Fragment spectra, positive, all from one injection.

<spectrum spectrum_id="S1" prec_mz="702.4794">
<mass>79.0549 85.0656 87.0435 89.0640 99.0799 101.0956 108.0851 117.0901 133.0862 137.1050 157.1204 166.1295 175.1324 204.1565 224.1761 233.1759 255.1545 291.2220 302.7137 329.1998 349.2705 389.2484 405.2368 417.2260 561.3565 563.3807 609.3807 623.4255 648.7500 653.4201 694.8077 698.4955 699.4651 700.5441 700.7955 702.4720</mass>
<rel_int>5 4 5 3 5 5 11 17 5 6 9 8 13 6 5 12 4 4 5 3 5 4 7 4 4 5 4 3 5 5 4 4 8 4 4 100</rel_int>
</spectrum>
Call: Small ions: 133.0862 C6H13O3+, 87.0435 C4H7O2+. Often a marker: 133.0862 (polyethylene glycol unit); isomers are possible. No confident formula. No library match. Eluted at 8.9 min.

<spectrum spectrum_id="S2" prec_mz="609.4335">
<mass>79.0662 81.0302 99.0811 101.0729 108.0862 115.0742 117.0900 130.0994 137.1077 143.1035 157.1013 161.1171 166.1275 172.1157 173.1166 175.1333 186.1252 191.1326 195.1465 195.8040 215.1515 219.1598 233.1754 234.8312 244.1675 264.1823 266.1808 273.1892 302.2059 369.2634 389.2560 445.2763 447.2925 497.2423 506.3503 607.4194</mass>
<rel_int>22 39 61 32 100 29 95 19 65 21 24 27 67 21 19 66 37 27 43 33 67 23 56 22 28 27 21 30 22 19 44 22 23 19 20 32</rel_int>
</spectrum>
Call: Small ions: 161.1171 C8H17O3+, 157.1013 C12H13+, 137.1077 C8H13N2+. No confident formula. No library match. Eluted at 8.9 min.

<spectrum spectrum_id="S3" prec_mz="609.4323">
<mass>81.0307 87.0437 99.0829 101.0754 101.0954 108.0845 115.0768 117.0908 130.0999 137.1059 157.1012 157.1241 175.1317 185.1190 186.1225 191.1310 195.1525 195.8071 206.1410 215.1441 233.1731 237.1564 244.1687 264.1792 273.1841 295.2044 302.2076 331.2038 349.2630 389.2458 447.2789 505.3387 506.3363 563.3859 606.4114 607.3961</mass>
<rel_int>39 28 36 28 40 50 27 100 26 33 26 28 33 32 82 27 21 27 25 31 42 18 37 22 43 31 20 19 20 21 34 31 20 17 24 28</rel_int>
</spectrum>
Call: Small ions: 157.1012 C12H13+, 117.0908 C6H13O2+, 87.0437 C4H7O2+. No confident formula. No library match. Eluted at 8.9 min.

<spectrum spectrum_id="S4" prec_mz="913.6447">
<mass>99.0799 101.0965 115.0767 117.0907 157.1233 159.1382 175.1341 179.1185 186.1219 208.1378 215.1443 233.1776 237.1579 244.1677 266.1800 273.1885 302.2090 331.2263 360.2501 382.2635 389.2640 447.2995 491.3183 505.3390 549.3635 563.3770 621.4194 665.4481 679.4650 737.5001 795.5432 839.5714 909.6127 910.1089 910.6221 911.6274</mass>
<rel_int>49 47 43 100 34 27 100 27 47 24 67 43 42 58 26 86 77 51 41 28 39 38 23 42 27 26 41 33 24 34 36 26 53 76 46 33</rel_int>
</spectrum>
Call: Small ions: 159.1382 C9H19O2+, 117.0907 C6H13O2+, 101.0965 C6H13O+. No confident formula. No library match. Eluted at 8.9 min.

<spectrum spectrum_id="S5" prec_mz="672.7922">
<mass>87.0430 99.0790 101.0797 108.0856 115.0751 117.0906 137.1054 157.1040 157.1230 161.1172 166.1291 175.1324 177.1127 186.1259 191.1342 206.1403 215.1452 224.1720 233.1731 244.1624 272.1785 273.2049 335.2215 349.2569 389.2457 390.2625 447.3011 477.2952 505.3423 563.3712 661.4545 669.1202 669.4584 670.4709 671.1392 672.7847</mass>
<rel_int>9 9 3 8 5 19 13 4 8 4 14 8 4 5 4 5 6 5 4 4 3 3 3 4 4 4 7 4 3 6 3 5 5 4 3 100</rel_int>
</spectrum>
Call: Small ions: 161.1172 C8H17O3+, 117.0906 C6H13O2+, 115.0751 C6H11O2+. No confident formula. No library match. Eluted at 8.9 min.

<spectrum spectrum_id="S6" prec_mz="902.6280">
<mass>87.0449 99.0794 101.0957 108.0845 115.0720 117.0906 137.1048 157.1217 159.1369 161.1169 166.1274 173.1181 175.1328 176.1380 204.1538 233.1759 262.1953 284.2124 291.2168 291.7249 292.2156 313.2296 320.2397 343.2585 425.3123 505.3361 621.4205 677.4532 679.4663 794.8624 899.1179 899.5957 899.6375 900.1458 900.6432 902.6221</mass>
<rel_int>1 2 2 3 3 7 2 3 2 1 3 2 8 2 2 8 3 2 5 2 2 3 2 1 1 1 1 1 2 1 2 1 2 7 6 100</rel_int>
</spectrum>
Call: Small ions: 161.1169 C8H17O3+, 101.0957 C6H13O+. No confident formula. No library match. Eluted at 8.9 min.

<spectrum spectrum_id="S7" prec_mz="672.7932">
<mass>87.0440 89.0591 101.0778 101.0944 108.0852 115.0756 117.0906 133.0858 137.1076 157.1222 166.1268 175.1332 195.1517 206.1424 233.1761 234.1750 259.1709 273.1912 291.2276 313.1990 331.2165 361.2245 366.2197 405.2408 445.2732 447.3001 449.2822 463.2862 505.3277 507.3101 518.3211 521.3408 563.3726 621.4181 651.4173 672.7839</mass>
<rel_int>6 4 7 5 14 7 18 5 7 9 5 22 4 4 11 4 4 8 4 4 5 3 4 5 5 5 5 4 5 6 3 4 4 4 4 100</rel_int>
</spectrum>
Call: Small ions: 157.1222 C9H17O2+, 137.1076 C8H13N2+, 133.0858 C6H13O3+, 117.0906 C6H13O2+, 115.0756 C6H11O2+, 89.0591 C4H9O2+, 87.0440 C4H7O2+. Often a marker: 133.0858 (polyethylene glycol unit), 89.0591 (polyethylene glycol unit); isomers are possible. No confident formula. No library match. Eluted at 8.9 min.

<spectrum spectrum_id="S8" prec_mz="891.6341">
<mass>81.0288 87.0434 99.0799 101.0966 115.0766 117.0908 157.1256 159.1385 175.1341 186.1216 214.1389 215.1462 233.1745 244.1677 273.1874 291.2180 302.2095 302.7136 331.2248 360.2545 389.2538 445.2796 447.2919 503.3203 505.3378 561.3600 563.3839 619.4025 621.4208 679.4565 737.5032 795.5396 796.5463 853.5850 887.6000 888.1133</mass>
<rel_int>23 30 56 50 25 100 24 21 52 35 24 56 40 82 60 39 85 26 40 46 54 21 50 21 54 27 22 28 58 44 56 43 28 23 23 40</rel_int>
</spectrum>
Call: Small ions: 117.0908 C6H13O2+, 101.0966 C6H13O+, 87.0434 C4H7O2+. No confident formula. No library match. Eluted at 8.9 min.
